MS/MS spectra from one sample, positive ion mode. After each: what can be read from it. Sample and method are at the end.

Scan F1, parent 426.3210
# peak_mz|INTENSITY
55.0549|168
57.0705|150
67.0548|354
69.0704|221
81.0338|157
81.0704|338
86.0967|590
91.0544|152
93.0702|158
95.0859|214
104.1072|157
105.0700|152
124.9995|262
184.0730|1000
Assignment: Small ions: 105.0700 C8H9+, 104.1072 C5H14NO+, 95.0859 C7H11+, 93.0702 C7H9+, 91.0544 C7H7+, 86.0967 C5H12N+, 81.0704 C6H9+, 69.0704 C5H9+, 67.0548 C5H7+, 57.0705 C4H9+, 55.0549 C4H7+. RT 7.0 min.

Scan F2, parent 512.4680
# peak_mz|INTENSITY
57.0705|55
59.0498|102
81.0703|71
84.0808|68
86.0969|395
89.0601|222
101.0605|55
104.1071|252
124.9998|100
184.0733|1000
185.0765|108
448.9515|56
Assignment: Small ions: 104.1071 C5H14NO+, 89.0601 C4H9O2+, 86.0969 C5H12N+, 84.0808 C5H10N+, 81.0703 C6H9+, 59.0498 C3H7O+, 57.0705 C4H9+. RT 7.0 min.

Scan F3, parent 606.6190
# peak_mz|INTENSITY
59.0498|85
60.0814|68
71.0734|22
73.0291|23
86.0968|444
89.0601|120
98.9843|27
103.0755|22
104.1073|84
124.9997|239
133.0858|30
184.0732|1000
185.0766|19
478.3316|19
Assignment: Small ions: 104.1073 C5H14NO+, 89.0601 C4H9O2+, 86.0968 C5H12N+, 60.0814 C3H10N+, 59.0498 C3H7O+. RT 7.0 min.

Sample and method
Organism: Papio
Mass spectrometer: Q Exactive
Preparation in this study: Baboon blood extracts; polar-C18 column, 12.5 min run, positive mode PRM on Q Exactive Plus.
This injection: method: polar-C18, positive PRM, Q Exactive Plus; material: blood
Study: Massive UTEP BB Pos PRM 04192019
Accession: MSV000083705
